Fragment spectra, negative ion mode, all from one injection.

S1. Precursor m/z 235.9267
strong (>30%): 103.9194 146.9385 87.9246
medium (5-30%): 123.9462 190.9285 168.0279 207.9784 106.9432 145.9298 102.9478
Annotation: Reads as inorganic or metal-containing ion. Retention 1.6 min. Collision energy 25.

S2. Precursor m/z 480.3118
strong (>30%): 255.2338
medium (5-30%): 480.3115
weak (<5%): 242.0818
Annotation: C23H47NO7P-; most likely C23H48NO7P as [M-H]-. No structure assigned. Likely class: Glycerophospholipids. Retention 1.7 min. Collision energy 25.
Structure candidates for C23H48NO7P [M-H]-, most likely first: CCCCCCCCCCCCCCCC(=O)OCC(O)COP(=O)(O)OCCN(C)C 30% | not listed 70%

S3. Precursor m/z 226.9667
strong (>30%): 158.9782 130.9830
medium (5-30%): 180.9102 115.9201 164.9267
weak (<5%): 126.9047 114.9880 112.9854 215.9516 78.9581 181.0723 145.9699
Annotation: Reads as inorganic or metal-containing ion. The spectrum may be mixed. Retention 1.7 min. Collision energy 25.

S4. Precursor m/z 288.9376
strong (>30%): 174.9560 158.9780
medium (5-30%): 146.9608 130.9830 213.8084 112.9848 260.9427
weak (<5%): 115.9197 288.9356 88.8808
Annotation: Reads as inorganic or metal-containing ion. Retention 1.7 min. Collision energy 25.

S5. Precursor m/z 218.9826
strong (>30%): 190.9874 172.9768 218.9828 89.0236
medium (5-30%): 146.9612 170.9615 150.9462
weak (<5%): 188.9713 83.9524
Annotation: Reads as inorganic or metal-containing ion. Retention 1.5 min. Collision energy 25.

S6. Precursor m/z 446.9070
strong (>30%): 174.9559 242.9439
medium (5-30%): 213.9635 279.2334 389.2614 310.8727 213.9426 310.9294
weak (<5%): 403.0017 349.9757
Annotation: Reads as inorganic or metal-containing ion. Retention 1.5 min. Collision energy 25.

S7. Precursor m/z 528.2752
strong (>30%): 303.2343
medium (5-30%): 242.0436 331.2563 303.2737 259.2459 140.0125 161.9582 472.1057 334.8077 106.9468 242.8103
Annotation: C26H43NO8P-; most likely C26H44NO8P as [M-H]-. No structure assigned. Likely class: Glycerophospholipids. Retention 1.7 min. Collision energy 25.
Structure candidates for C26H44NO8P [M-H]-, most likely first: CCCCCC=CCC=CCC=CCC=CCCCC(=O)OC(COC=O)COP(=O)(O)OCCN (in silico) 12% | CCCCCC=CCC=CCC=CCC=CCCCC(=O)OCC(COP(=O)(O)OCCN)OC=O (in silico) 6% | not listed 82%

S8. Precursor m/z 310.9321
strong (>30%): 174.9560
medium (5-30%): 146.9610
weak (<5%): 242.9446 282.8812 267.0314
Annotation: Reads as inorganic or metal-containing ion. Retention 1.5 min. Collision energy 25.

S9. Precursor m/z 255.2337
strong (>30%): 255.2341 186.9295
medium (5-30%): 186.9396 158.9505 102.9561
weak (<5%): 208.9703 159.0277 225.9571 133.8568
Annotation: Reads as inorganic or metal-containing ion. The spectrum may be mixed. Retention 1.8 min. Collision energy 25.

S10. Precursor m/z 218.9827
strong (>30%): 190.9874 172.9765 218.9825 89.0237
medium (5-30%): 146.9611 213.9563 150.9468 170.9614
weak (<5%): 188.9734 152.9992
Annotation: Reads as inorganic or metal-containing ion. Retention 1.6 min. Collision energy 25.

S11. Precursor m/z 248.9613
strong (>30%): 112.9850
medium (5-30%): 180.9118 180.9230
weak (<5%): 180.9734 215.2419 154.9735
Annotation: Composition C10H2O6P-; not identified further. May be an in-source fragment. The spectrum may be mixed. Retention 1.6 min. Collision energy 25.

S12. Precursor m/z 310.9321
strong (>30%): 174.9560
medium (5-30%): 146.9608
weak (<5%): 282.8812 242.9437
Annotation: Reads as inorganic or metal-containing ion. Retention 1.6 min. Collision energy 25.

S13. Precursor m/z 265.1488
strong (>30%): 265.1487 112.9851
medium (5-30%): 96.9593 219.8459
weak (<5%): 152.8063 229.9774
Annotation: Tentative composition C12H25O4S-. Retention 1.5 min. Collision energy 25.

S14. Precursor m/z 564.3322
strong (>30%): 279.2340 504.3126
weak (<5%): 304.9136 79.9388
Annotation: C27H51NO9P-; most likely C26H50NO7P as [M+HCOO]-. No structure assigned. Likely class: Glycerophospholipids. Retention 1.5 min. Collision energy 25.

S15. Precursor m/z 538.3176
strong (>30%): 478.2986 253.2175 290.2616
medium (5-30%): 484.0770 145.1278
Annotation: Tentative composition C25H49NO9P-. Retention 1.7 min. Collision energy 25.

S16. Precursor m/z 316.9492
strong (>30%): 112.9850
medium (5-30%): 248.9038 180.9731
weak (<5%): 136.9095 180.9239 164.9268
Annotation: Reads as inorganic or metal-containing ion. Retention 1.6 min. Collision energy 25.

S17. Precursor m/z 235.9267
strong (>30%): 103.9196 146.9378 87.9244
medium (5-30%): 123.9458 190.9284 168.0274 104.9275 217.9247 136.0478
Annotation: Reads as inorganic or metal-containing ion. Retention 1.5 min. Collision energy 25.

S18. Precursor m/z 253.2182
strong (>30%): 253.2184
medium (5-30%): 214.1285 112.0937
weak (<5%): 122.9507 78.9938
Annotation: Composition C16H29O2-; not identified further. Retention 1.6 min. Collision energy 25.

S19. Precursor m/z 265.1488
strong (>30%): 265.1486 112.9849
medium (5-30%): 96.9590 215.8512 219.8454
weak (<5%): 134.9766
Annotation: Tentative composition C12H25O4S-. Retention 1.7 min. Collision energy 25.

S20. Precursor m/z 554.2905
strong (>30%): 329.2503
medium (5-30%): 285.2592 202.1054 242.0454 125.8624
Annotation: Tentative composition C28H45NO8P-. Retention 1.7 min. Collision energy 25.

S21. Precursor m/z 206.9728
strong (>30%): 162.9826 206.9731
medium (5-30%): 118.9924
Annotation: Reads as inorganic or metal-containing ion. A better scan would help confirm this. Retention 1.5 min. Collision energy 25.

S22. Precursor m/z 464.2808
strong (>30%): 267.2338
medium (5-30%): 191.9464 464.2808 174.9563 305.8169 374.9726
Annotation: A weak lead: LPE 17:1, C22H44NO7P, [M-H]-. Retention 1.7 min. Collision energy 25.

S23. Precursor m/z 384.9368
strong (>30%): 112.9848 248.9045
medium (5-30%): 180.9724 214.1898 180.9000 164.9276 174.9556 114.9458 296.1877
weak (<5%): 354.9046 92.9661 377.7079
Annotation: Reads as inorganic or metal-containing ion. Retention 1.6 min. Collision energy 25.

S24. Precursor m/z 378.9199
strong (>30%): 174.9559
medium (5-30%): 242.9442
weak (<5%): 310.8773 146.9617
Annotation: Reads as inorganic or metal-containing ion. Retention 1.6 min. Collision energy 25.

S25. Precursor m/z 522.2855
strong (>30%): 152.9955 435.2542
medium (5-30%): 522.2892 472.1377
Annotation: Probably LPS 18:1, C24H46NO9P, as [M-H]-. A better scan would help confirm this. Retention 1.5 min. Collision energy 25.

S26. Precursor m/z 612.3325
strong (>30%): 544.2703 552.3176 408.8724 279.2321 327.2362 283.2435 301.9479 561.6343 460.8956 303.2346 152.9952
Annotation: Probably LPC 22:6, C30H50NO7P, as [M+HCOO]-. Retention 1.6 min. Collision energy 25.

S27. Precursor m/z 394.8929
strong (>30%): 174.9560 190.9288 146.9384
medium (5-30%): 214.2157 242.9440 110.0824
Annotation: Reads as inorganic or metal-containing ion. Retention 1.6 min. Collision energy 25.

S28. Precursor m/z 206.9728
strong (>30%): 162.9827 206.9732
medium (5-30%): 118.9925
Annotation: Tentative composition C4F5O4-. Retention 1.7 min. Collision energy 25.
Structure candidates for C4HF5O4 [M-H]-, most likely first: 2,2,3,3-tetrafluoro-4-fluorooxy-4-oxobutanoic acid, O=C(O)C(F)(F)C(F)(F)C(=O)OF 6% | O=C(O)OC(=O)C(F)(F)C(F)(F)F (in silico) 5% | not listed 89%

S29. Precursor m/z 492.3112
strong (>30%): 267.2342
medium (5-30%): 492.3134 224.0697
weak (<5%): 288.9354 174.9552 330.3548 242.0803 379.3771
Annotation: C24H47NO7P-; most likely C24H48NO7P as [M-H]-. No structure assigned. Likely class: Glycerophospholipids. Retention 1.6 min. Collision energy 25.
Structure candidates for C24H48NO7P [M-H]-, most likely first: CCCCCCCC=CCCCCCCCC(=O)OCC(O)COP(=O)(O)OCCN(C)C (in silico) 10% | CCCCCCC1CC1CCCCCCCC(=O)OCC(O)COP(=O)(O)OCCN(C)C (in silico) 5% | not listed 85%

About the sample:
Sample origin: Homo sapiens
MS platform: ABI Sciex 6600 TripleTOF
Strain: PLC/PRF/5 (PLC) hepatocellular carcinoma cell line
Material: Cultured cells
Genotype: wild type
This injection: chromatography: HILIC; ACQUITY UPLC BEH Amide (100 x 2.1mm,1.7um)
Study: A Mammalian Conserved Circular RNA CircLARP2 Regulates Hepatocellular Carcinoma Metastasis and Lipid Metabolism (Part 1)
